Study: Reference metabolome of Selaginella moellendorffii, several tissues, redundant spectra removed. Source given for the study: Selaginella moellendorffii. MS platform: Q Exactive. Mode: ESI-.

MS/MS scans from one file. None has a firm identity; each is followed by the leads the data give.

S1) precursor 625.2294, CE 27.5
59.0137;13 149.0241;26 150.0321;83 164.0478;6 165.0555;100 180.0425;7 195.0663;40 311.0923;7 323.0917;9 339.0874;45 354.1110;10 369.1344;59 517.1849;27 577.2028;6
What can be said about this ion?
Tentative composition C33H37O12-. (p = 0.51).
Peaks: 369.1344 C21H21O6-; 339.0874 C19H15O6-; 311.0923 C18H15O5-; 195.0663 C10H11O4-; 165.0555 C9H9O3-; 150.0321 C8H6O3-•; 149.0241 C8H5O3-; 59.0137 C2H3O2-

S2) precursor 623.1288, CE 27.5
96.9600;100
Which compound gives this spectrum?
Reads as inorganic or metal-containing ion. (p = 0.80)

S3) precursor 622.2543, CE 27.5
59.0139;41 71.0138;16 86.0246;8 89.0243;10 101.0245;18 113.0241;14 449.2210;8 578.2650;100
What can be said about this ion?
Losses from the precursor: CO2 to 578.2650. Fragments with one fitting formula: 113.0241 C5H5O3-, 101.0245 C4H5O3-, 89.0243 C3H5O3-, 86.0246 C3H4NO2-, 71.0138 C3H3O2-, 59.0139 C2H3O2-. Tentative formulas, best first: C27H44NO13S- 0.10. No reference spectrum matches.

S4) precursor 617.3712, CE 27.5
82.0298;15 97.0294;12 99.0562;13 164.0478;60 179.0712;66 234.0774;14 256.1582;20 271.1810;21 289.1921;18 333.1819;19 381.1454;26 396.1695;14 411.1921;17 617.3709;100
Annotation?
Fragments with one fitting formula: 99.0562 C4H7N2O-, 97.0294 C5H5O2-, 82.0298 C4H4NO-. Tentative formulas, best first: C36H49N4O5- 0.10. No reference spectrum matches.

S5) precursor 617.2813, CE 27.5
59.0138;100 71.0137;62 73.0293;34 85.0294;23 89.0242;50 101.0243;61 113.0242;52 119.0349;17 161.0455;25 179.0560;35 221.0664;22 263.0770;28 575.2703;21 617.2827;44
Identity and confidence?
Losses from the precursor: C2H2O to 575.2703. Tentative formulas, best first: C29H45O14- 0.90. Assuming C29H45O14-: fragments: 575.2703 C27H43O13-, 263.0770 C10H15O8-, 221.0664 C8H13O7-, 179.0560 C6H11O6-, 161.0455 C6H9O5-, 119.0349 C4H7O4-, 113.0242 C5H5O3-, 101.0243 C4H5O3-, 89.0242 C3H5O3-, 85.0294 C4H5O2-, 73.0293 C3H5O2-, 71.0137 C3H3O2-, 59.0138 C2H3O2-. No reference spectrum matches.

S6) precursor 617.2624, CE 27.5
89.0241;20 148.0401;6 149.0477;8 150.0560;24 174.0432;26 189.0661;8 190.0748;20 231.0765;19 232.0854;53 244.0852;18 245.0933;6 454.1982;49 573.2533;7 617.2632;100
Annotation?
Tentative composition C33H37N4O8-. (p = 0.59).
Peaks: 617.2632 precursor; 454.1982 C24H28N3O6-; 245.0933 C13H13N2O3-; 244.0852 C13H12N2O3-•; 232.0854 C12H12N2O3-•; 190.0748 C10H10N2O2-•; 174.0432 C9H6N2O2-•; 150.0560 C8H8NO2-; 149.0477 C6H5N4O-; 148.0401 C8H6NO2-; 89.0241 C3H5O3-

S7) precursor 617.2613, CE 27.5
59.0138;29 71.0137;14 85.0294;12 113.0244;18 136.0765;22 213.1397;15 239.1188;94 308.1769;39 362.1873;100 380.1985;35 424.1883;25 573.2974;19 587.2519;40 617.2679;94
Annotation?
Losses from the precursor: CH2O to 587.2519. Fragments with one fitting formula: 113.0244 C5H5O3-, 85.0294 C4H5O2-, 71.0137 C3H3O2-, 59.0138 C2H3O2-. Often a marker: 113.0244 (hexuronic acid or hexose fragment); isomers are possible. No formula scored well. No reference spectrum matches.

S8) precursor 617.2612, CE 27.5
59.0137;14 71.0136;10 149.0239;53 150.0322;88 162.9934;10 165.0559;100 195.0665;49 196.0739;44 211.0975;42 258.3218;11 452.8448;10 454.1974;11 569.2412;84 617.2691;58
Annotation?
Fragments with one fitting formula: 71.0136 C3H3O2-, 59.0137 C2H3O2-. No formula scored well. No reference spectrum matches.

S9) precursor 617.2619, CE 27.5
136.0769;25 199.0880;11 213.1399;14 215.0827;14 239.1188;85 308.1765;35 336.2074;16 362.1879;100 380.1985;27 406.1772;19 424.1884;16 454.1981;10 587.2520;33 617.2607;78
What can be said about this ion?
Likely formula C33H38N4O8 ([M-H]-, ion C33H37N4O8-). (p = 0.86).
Peaks: 617.2607 precursor; 587.2520 C32H35N4O7-; 454.1981 C24H28N3O6-; 424.1884 C23H26N3O5-; 406.1772 C23H24N3O4-; 380.1985 C22H26N3O3-; 362.1879 C22H24N3O2-; 308.1765 C19H22N3O-; 239.1188 C15H15N2O-; 215.0827 C12H11N2O2-; 213.1399 C14H17N2-; 199.0880 C12H11N2O-; 136.0769 C8H10NO-

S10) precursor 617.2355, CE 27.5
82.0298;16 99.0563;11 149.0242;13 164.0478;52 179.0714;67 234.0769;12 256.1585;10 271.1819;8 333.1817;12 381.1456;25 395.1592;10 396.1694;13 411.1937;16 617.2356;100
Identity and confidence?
Tentative formulas, best first: C32H34FN6O4S- 0.77; C30H37N2O12- 0.21. Top candidate: [M-H]- of C32H35FN6O4S. Assuming C32H34FN6O4S-: fragments: 411.1937 C24H23N6O-, 396.1694 C20H22N5O4-, 381.1456 C22H22FN2OS-, 271.1819 C17H23N2O-, 256.1585 C11H19FN5O-, 149.0242 C8H5O3-, 99.0563 C4H7N2O-, 82.0298 C4H4NO-. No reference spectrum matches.

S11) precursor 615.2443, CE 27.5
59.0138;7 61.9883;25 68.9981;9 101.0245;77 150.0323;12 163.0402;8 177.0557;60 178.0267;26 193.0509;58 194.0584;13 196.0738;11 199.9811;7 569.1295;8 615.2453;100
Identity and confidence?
Fragments with one fitting formula: 101.0245 C4H5O3-, 59.0138 C2H3O2-. No formula scored well. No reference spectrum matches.

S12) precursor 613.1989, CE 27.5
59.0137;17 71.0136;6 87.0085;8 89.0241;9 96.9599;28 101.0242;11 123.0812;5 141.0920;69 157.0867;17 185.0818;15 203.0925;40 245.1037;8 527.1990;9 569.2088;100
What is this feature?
Tentative composition C24H37O18-. (p = 0.85).
Peaks: 569.2088 C23H37O16-; 527.1990 C21H35O15-; 245.1037 C11H17O6-; 203.0925 C9H15O5-; 185.0818 C9H13O4-; 157.0867 C8H13O3-; 141.0920 C8H13O2-; 123.0812 C8H11O-; 101.0242 C4H5O3-; 89.0241 C3H5O3-; 87.0085 C3H3O3-; 71.0136 C3H3O2-; 59.0137 C2H3O2-

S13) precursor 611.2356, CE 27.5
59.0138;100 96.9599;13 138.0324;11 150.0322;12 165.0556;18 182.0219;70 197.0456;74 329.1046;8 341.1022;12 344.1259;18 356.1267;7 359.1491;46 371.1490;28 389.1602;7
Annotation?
Tentative composition C29H39O14-. (p = 0.88).
Peaks: 389.1602 C21H25O7-; 329.1046 C18H17O6-; 197.0456 C9H9O5-; 182.0219 C8H6O5-•; 165.0556 C9H9O3-; 150.0322 C8H6O3-•; 138.0324 C7H6O3-•; 59.0138 C2H3O2-

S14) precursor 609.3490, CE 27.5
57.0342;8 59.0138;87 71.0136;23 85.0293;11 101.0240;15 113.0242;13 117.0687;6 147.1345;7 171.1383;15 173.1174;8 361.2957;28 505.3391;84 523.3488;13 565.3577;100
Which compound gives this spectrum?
Likely formula C29H54O13 ([M-H]-, ion C29H53O13-). (p = 0.83).
Peaks: 523.3488 C26H51O10-; 505.3391 C26H49O9-; 361.2957 C20H41O5-; 113.0242 C5H5O3-; 101.0240 C4H5O3-; 85.0293 C4H5O2-; 71.0136 C3H3O2-; 59.0138 C2H3O2-; 57.0342 C3H5O-

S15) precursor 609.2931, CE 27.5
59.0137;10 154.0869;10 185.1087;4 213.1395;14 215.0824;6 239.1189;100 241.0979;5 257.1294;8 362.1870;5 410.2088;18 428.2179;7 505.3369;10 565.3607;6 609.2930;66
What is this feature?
Fragments with one fitting formula: 59.0137 C2H3O2-. Tentative formulas, best first: C32H41N4O8- 0.11. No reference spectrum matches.

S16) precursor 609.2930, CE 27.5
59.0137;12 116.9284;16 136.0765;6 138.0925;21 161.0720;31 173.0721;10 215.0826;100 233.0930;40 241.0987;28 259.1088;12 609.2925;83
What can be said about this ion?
Tentative composition C32H41N4O8-. (p = 0.51).
Peaks: 609.2925 precursor; 259.1088 C14H15N2O3-; 241.0987 C14H13N2O2-; 233.0930 C12H13N2O3-; 215.0826 C12H11N2O2-; 173.0721 C10H9N2O-; 161.0720 C9H9N2O-; 138.0925 C8H12NO-; 136.0765 C8H10NO-; 59.0137 C2H3O2-

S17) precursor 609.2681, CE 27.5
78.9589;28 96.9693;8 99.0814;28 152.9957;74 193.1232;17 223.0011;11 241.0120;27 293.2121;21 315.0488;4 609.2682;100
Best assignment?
Tentatively the lipid LPI 18:3;O (C27H47O13P, [M-H]-). (p = 0.78).
Peaks: 609.2682 precursor; 315.0488 C9H16O10P-; 293.2121 C18H29O3-; 241.0120 C6H10O8P-; 223.0011 C6H8O7P-; 193.1232 C12H17O2-; 152.9957 C3H6O5P-; 99.0814 C6H11O-; 96.9693 H2O4P-; 78.9589 O3P-

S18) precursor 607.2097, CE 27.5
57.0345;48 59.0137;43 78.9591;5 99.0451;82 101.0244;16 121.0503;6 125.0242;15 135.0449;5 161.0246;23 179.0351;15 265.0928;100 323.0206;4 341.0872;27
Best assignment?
Fragments with one fitting formula: 125.0242 C6H5O3-, 101.0244 C4H5O3-, 99.0451 C5H7O2-, 59.0137 C2H3O2-, 57.0345 C3H5O-. Tentative formulas, best first: C33H36O9P- 0.26; C26H41O12P2- 0.18. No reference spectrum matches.

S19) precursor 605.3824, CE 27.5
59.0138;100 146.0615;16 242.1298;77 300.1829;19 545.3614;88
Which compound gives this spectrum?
Losses from the precursor: C2H4O2 to 545.3614. Fragments with one fitting formula: 59.0138 C2H3O2-. No formula scored well. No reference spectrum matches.

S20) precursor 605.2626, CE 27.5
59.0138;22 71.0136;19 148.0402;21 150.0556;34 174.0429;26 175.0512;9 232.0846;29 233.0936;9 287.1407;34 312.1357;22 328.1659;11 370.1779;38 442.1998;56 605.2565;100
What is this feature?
Fragments with one fitting formula: 71.0136 C3H3O2-, 59.0138 C2H3O2-. No formula scored well. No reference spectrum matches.

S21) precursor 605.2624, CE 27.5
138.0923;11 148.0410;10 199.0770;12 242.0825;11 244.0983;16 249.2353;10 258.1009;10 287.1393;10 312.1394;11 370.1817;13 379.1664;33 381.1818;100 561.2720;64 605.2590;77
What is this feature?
Losses from the precursor: CO2 to 561.2720. Fragments with one fitting formula: 138.0923 C8H12NO-. No formula scored well. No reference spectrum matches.

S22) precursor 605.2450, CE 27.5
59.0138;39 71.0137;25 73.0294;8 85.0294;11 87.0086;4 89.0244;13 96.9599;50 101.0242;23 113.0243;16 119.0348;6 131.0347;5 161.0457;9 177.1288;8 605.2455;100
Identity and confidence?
Likely formula C27H42O15 ([M-H]-, ion C27H41O15-). (p = 0.73).
Peaks: 605.2455 precursor; 177.1288 C12H17O-; 161.0457 C6H9O5-; 131.0347 C5H7O4-; 119.0348 C4H7O4-; 113.0243 C5H5O3-; 101.0242 C4H5O3-; 89.0244 C3H5O3-; 87.0086 C3H3O3-; 85.0294 C4H5O2-; 73.0294 C3H5O2-; 71.0137 C3H3O2-; 59.0138 C2H3O2-

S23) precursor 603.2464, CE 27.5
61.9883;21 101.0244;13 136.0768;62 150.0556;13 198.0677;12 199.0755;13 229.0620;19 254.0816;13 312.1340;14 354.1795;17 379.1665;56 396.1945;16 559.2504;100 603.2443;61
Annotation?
Tentative composition C32H35N4O8-. (p = 0.81).
Peaks: 603.2443 precursor; 396.1945 C22H26N3O4-; 379.1665 C22H23N2O4-; 354.1795 C17H26N2O6-•; 312.1340 C14H20N2O6-•; 254.0816 C13H10N4O2-•; 229.0620 C12H9N2O3-; 199.0755 C11H9N3O-•; 198.0677 C11H8N3O-; 150.0556 C8H8NO2-; 136.0768 C8H10NO-; 101.0244 C4H5O3-

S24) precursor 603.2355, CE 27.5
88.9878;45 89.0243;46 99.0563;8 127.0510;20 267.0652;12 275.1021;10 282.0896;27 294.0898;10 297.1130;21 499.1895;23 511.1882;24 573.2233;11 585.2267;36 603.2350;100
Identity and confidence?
Losses from the precursor: H2O to 585.2267. Fragments with one fitting formula: 127.0510 C5H7N2O2-, 99.0563 C4H7N2O-, 89.0243 C3H5O3-. Often a marker: 89.0243 (lactate); isomers are possible. No formula scored well. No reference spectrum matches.

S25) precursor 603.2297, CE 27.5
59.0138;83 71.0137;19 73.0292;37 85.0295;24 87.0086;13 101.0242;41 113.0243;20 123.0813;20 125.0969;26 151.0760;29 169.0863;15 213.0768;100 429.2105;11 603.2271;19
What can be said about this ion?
Tentative composition C27H39O15-. (p = 0.88).
Peaks: 603.2271 precursor; 213.0768 C10H13O5-; 151.0760 C9H11O2-; 125.0969 C8H13O-; 123.0813 C8H11O-; 113.0243 C5H5O3-; 101.0242 C4H5O3-; 87.0086 C3H3O3-; 85.0295 C4H5O2-; 73.0292 C3H5O2-; 71.0137 C3H3O2-; 59.0138 C2H3O2-

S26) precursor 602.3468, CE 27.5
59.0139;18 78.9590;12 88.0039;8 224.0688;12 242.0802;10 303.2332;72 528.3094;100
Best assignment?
Probably LPC 20:4, C28H50NO7P, as [M+CH3COO]-. (p = 0.80).
Peaks: 528.3094 C27H47NO7P-; 303.2332 C20H31O2-; 242.0802 C7H17NO6P-; 224.0688 C7H15NO5P-; 88.0039 C2H2NO3-; 78.9590 O3P-; 59.0139 C2H3O2-

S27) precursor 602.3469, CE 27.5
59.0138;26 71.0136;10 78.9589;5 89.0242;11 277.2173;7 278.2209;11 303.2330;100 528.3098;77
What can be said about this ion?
Probably LPC 20:4, C28H50NO7P, as [M+CH3COO]-. (p = 0.78).
Peaks: 528.3098 C27H47NO7P-; 303.2330 C20H31O2-; 277.2173 C18H29O2-; 89.0242 C3H5O3-; 78.9589 O3P-; 71.0136 C3H3O2-; 59.0138 C2H3O2-

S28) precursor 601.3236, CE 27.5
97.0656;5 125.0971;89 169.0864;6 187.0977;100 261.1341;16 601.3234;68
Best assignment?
Tentative composition C30H49O12-.
Peaks: 601.3234 precursor; 261.1341 C12H21O6-; 187.0977 C9H15O4-; 169.0864 C9H13O3-; 125.0971 C8H13O-; 97.0656 C6H9O-

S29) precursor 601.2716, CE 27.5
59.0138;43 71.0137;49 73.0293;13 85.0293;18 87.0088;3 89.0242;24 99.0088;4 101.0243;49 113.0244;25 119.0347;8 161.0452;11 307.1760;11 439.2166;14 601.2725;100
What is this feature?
Tentative composition C25H45O16-. (p = 0.68).
Peaks: 601.2725 precursor; 307.1760 C14H27O7-; 161.0452 C6H9O5-; 119.0347 C4H7O4-; 113.0244 C5H5O3-; 101.0243 C4H5O3-; 99.0088 C4H3O3-; 89.0242 C3H5O3-; 87.0088 C3H3O3-; 85.0293 C4H5O2-; 73.0293 C3H5O2-; 71.0137 C3H3O2-; 59.0138 C2H3O2-
